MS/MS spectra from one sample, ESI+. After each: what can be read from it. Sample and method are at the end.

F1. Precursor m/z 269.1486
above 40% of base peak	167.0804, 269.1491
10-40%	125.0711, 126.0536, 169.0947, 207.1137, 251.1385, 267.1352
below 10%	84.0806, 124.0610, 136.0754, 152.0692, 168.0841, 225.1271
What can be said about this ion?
Ion formula probably C13H21N2O4+. (p = 0.69). It comes off at 205 s.
Ranked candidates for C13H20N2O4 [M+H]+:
  Cc1ncc(CO)c(CNC(C(=O)O)C(C)C)c1O (0.11)
  other (0.89)
Peaks:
  84.0806 = C5H10N+
  125.0711 = C6H9N2O+
  126.0536 = C6H8NO2+
  136.0754 = C8H10NO+
  152.0692 = C8H10NO2+
  167.0804 = C8H11N2O2+
  251.1385 = C13H19N2O3+ (H2O lost)
  269.1491 = C13H21N2O4+ precursor

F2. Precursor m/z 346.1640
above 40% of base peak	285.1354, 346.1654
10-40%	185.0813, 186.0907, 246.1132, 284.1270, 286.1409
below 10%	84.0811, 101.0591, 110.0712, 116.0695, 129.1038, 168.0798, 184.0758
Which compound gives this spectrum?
Low-mass fragments fit 116.0695 C5H10NO2+, 84.0811 C5H10N+. Formula: undetermined. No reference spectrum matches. It comes off at 205 s.

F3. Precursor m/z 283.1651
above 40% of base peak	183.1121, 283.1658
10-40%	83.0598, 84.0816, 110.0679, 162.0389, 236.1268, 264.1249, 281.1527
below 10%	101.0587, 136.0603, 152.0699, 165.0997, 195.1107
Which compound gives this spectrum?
Ion formula probably C14H23N2O4+. Another ion of the same compound would help confirm this. (p = 0.50). It comes off at 209 s.
Peaks:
  83.0598 = C4H7N2+
  101.0587 = C5H9O2+
  136.0603 = C4H10NO4+
  152.0699 = C8H10NO2+
  183.1121 = C9H15N2O2+
  236.1268 = C13H18NO3+ (CH5NO lost)
  283.1658 = C14H23N2O4+ precursor

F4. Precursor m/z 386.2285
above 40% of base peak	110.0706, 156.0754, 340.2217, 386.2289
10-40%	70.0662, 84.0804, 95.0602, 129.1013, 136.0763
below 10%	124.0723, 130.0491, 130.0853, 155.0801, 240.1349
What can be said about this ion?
Losses from the precursor: CH2O2 to 340.2217. Formula candidates: C18H32N3O6+ 0.63. The first would be C18H31N3O6 as [M+H]+. If C18H32N3O6+: fragments: 340.2217 C17H30N3O4+, 156.0754 C6H10N3O2+, 155.0801 C7H11N2O2+, 130.0853 C6H12NO2+, 130.0491 C5H8NO3+, 129.1013 C6H13N2O+, 110.0706 C5H8N3+, 95.0602 C5H7N2+, 84.0804 C5H10N+. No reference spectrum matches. It comes off at 216 s.

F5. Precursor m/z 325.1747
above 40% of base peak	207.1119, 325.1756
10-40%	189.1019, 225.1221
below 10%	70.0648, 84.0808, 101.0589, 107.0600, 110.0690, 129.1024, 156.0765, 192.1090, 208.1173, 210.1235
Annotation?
C16H25N2O5+; most likely C16H24N2O5 as [M+H]+. No structure assigned. A better scan would help confirm this. (p = 0.74). It comes off at 216 s.
Peaks:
  84.0808 = C5H10N+
  101.0589 = C5H9O2+
  107.0600 = C6H7N2+
  189.1019 = C11H13N2O+
  207.1119 = C11H15N2O2+
  225.1221 = C11H17N2O3+
  325.1756 = C16H25N2O5+ precursor

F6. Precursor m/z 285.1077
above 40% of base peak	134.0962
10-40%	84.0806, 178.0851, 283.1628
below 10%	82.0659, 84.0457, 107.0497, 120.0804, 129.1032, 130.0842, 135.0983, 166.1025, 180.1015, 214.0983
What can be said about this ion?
Low-mass fragments fit 84.0806 C5H10N+. Commonly read as 84.0806 (lysine or pipecolate immonium), though other structures fit. Formula candidates: C12H17N2O6+ 0.17. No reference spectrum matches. It comes off at 217 s.

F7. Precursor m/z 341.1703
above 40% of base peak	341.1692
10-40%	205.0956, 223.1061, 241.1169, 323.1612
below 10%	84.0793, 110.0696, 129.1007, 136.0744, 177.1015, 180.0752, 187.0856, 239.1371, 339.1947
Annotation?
Formula: undetermined. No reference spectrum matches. It comes off at 220 s.

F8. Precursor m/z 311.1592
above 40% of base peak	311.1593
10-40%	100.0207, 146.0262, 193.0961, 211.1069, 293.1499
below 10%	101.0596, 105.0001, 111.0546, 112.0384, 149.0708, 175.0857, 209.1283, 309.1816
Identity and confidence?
Low-mass fragments fit 112.0384 C5H6NO2+, 111.0546 C5H7N2O+, 101.0596 C5H9O2+. Formula: undetermined. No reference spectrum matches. It comes off at 224 s.

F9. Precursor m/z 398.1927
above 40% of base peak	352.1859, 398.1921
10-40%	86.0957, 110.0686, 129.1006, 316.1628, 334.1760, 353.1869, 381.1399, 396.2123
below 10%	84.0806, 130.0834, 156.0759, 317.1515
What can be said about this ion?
Losses from the precursor: CH2O2 to 352.1859, CH2O2 + H2O to 334.1760. Low-mass fragments fit 156.0759 C6H10N3O2+, 86.0957 C5H12N+, 84.0806 C5H10N+. Commonly read as 86.0957 (leucine or isoleucine immonium), though other structures fit. Formula candidates: C21H29NNaO5+ 0.17. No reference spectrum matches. It comes off at 225 s.

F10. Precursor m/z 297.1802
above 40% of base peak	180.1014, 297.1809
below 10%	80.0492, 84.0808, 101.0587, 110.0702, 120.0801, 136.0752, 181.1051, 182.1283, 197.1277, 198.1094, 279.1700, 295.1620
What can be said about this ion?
C15H25N2O4+; most likely C15H24N2O4 as [M+H]+. No structure assigned. A better scan would help confirm this. (p = 0.77). It comes off at 228 s.
Peaks:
  80.0492 = C5H6N+
  101.0587 = C5H9O2+
  120.0801 = C8H10N+
  180.1014 = C10H14NO2+
  197.1277 = C10H17N2O2+
  279.1700 = C15H23N2O3+ (H2O lost)
  297.1809 = C15H25N2O4+ precursor

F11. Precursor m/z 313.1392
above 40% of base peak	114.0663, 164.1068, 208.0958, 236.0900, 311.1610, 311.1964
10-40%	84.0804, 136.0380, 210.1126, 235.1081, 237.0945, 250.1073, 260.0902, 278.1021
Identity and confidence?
Losses from the precursor: H2O + NH3 to 278.1021. Low-mass fragments fit 164.1068 C10H14NO+, 84.0804 C5H10N+. Commonly read as 84.0804 (lysine or pipecolate immonium), though other structures fit. Formula: undetermined. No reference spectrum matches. It comes off at 230 s.

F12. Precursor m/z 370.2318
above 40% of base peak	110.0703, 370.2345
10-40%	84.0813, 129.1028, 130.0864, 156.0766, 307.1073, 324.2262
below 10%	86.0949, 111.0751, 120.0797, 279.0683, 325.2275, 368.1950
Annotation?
Ion formula probably C18H32N3O5+. A better scan would help confirm this. (p = 0.86). It comes off at 234 s.
Peaks:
  84.0813 = C5H10N+
  110.0703 = C5H8N3+
  120.0797 = C8H10N+
  130.0864 = C6H12NO2+
  156.0766 = C6H10N3O2+
  324.2262 = C17H30N3O3+ (CH2O2 lost)
  370.2345 = C18H32N3O5+ precursor

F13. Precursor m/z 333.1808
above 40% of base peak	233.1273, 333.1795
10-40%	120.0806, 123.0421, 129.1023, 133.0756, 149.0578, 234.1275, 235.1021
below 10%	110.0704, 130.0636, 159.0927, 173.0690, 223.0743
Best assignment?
C18H25N2O4+; most likely C18H24N2O4 as [M+H]+. No structure assigned. (p = 0.87). It comes off at 235 s.
Peaks:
  120.0806 = C8H10N+
  129.1023 = C6H13N2O+
  130.0636 = C9H8N+
  133.0756 = C8H9N2+
  223.0743 = C15H11O2+
  233.1273 = C13H17N2O2+
  234.1275 = C17H16N+ (CH9NO4 lost)
  333.1795 = C18H25N2O4+ precursor

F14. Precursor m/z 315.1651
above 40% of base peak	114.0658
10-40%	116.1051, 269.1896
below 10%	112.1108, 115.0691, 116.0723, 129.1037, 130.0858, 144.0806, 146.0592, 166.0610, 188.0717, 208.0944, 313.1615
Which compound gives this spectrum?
Low-mass fragments fit 144.0806 C10H10N+, 130.0858 C6H12NO2+, 112.1108 C7H14N+. Formula: undetermined. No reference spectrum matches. It comes off at 235 s.

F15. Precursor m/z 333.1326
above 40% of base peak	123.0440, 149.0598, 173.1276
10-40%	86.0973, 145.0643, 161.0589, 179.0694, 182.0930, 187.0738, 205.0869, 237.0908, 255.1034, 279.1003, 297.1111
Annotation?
Losses from the precursor: 2 H2O to 297.1111, 3 H2O to 279.1003, C6H10O4 to 187.0738. Low-mass fragments fit 123.0440 C7H7O2+. Formula: undetermined. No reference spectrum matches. It comes off at 240 s.

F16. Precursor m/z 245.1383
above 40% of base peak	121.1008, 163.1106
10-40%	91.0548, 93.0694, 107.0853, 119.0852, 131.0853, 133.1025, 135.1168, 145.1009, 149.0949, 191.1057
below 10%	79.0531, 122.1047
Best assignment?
C12H21O5+; most likely C12H20O5 as [M+H]+. No structure assigned. (p = 0.86). It comes off at 243 s.
Peaks:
  79.0531 = C6H7+
  91.0548 = C7H7+
  93.0694 = C7H9+
  107.0853 = C8H11+
  119.0852 = C9H11+
  121.1008 = C9H13+
  131.0853 = C10H11+
  135.1168 = C10H15+
  145.1009 = C11H13+
  149.0949 = C10H13O+ (C2H8O4 lost)
  163.1106 = C11H15O+ (CH6O4 lost)
  191.1057 = C12H15O2+ (3 H2O lost)

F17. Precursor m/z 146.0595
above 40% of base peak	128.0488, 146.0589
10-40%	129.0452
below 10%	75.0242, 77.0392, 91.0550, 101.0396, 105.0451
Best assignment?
Composition C9H8NO+; not identified further. A better scan would help confirm this. (p = 0.95). It comes off at 245 s.
Peaks:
  128.0488 = C9H6N+ (H2O lost)
  146.0589 = C9H8NO+ precursor

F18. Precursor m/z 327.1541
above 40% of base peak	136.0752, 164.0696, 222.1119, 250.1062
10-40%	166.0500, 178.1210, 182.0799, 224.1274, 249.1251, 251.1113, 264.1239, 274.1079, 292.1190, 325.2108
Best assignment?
Ion formula probably C15H23N2O6+. (p = 0.77). It comes off at 249 s.
Peaks:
  136.0752 = C8H10NO+
  164.0696 = C9H10NO2+
  166.0500 = C8H8NO3+
  178.1210 = C11H16NO+
  182.0799 = C9H12NO3+
  222.1119 = C12H16NO3+
  224.1274 = C12H18NO3+
  250.1062 = C13H16NO4+ (C2H7NO2 lost)

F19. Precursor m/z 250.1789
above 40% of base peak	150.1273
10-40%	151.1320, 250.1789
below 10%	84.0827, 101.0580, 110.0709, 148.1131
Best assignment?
Ion formula probably C15H24NO2+. A better scan would help confirm this. (p = 0.68). It comes off at 251 s.
Peaks:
  150.1273 = C10H16N+
  250.1789 = C15H24NO2+ precursor

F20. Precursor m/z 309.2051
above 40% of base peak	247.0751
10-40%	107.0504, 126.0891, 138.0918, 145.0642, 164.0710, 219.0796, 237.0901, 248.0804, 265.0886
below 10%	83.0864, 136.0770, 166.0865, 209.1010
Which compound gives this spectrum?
Formula: undetermined. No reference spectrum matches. It comes off at 261 s.

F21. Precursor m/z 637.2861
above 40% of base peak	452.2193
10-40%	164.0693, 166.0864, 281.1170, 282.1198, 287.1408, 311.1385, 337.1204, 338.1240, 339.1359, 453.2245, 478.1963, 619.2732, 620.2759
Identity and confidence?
C33H41N4O9+; most likely C33H40N4O9 as [M+H]+. No structure assigned. (p = 0.90). It comes off at 266 s.
Ranked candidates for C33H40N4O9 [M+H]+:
  CC1=C(CCC(=O)O)C(=Cc2[nH]c(CC3NC(=O)C(C(O)CO)=C3C)c(C)c2CCC(=O)O)N=C1C=C1NC(=O)C(C)=C1CCO (in silico) (0.06)
  Cc1c(C=O)[nH]c(Cc2[nH]c3c(c2C)C(=O)C(C(=O)O)C3c2[nH]c(CC3NC(=O)C(CO)C3C)c(C)c2CCC(=O)O)c1CCO (in silico) (0.04)
  other (0.90)
Peaks:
  164.0693 = C9H10NO2+
  166.0864 = C9H12NO2+
  281.1170 = C18H17O3+
  282.1198 = C13H18N2O5+•
  287.1408 = C21H19O+
  311.1385 = C18H19N2O3+
  337.1204 = C24H17O2+
  339.1359 = C24H19O2+
  452.2193 = C30H30NO3+
  478.1963 = C26H28N3O6+
  619.2732 = C33H39N4O8+ (H2O lost)

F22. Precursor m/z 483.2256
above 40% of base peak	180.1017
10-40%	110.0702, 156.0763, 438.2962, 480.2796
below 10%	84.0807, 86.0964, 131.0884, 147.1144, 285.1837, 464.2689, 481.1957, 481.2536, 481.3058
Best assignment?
Low-mass fragments fit 110.0702 C5H8N3+, 86.0964 C5H12N+, 84.0807 C5H10N+. Commonly read as 110.0702 (histidine immonium), though other structures fit. Formula: undetermined. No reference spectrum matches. It comes off at 271 s.

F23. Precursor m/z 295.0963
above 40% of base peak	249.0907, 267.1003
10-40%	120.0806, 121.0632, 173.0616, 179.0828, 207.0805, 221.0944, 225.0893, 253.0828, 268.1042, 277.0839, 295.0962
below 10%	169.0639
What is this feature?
Losses from the precursor: H2O to 277.0839, CO to 267.1003, CH2O2 to 249.0907, C2H2O3 to 221.0944. Low-mass fragments fit 120.0806 C8H10N+. Formula: undetermined. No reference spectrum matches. It comes off at 272 s.

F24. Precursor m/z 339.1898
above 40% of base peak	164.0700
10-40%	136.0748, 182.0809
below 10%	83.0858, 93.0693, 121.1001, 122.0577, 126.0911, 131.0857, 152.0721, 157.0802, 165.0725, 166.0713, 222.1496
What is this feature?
Low-mass fragments fit 126.0911 C7H12NO+. Formula candidates: C17H27N2O5+ 0.18. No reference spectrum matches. It comes off at 272 s.

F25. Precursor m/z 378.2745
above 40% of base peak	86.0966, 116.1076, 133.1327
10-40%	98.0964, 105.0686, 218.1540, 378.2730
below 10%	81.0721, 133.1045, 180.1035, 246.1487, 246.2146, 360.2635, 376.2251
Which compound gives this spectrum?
C21H36N3O3+; most likely C21H35N3O3 as [M+H]+. No structure assigned. (p = 0.95). It comes off at 274 s.
Peaks:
  86.0966 = C5H12N+
  98.0964 = C6H12N+
  105.0686 = C8H9+
  133.1327 = C6H17N2O+
  218.1540 = C14H20NO+
  246.1487 = C15H20NO2+
  360.2635 = C21H34N3O2+ (H2O lost)
  378.2730 = C21H36N3O3+ precursor

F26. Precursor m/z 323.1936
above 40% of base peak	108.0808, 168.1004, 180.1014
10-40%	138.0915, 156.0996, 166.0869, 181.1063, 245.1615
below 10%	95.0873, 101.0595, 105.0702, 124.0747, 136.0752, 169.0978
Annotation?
Ion formula probably C17H27N2O4+. (p = 0.64). It comes off at 277 s.
Peaks:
  101.0595 = C5H9O2+
  105.0702 = C8H9+
  108.0808 = C7H10N+
  124.0747 = C7H10NO+
  136.0752 = C8H10NO+
  138.0915 = C8H12NO+
  168.1004 = C9H14NO2+
  180.1014 = C10H14NO2+

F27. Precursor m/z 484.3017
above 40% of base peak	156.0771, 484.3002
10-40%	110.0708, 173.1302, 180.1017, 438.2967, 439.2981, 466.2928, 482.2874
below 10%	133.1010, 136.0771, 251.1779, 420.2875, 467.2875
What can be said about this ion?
Losses from the precursor: CH2O2 to 438.2967. Low-mass fragments fit 133.1010 C10H13+. Formula: undetermined. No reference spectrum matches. It comes off at 278 s.

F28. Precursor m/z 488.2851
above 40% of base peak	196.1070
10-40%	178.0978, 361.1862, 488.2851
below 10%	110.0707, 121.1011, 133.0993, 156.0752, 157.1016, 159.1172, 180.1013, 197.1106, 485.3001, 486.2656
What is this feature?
Low-mass fragments fit 156.0752 C6H10N3O2+, 121.1011 C9H13+, 110.0707 C5H8N3+. Formula: undetermined. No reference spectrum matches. It comes off at 286 s.

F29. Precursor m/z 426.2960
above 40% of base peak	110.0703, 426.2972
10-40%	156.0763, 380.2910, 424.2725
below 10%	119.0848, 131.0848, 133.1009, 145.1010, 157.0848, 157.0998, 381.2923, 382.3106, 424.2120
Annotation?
Ion formula probably C22H40N3O5+. (p = 0.56). It comes off at 290 s.
Peaks:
  110.0703 = C5H8N3+
  119.0848 = C9H11+
  131.0848 = C10H11+
  133.1009 = C10H13+
  145.1010 = C11H13+
  156.0763 = C6H10N3O2+
  157.0848 = C8H13O3+
  157.0998 = C12H13+
  380.2910 = C21H38N3O3+ (CH2O2 lost)
  426.2972 = C22H40N3O5+ precursor

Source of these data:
Source: Rattus norvegicus
Instrument: impact
Study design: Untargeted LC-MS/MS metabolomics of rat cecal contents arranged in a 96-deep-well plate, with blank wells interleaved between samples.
Material: cecal content
Method: C18 reversed-phase UHPLC, positive mode, Bruker maXis Impact
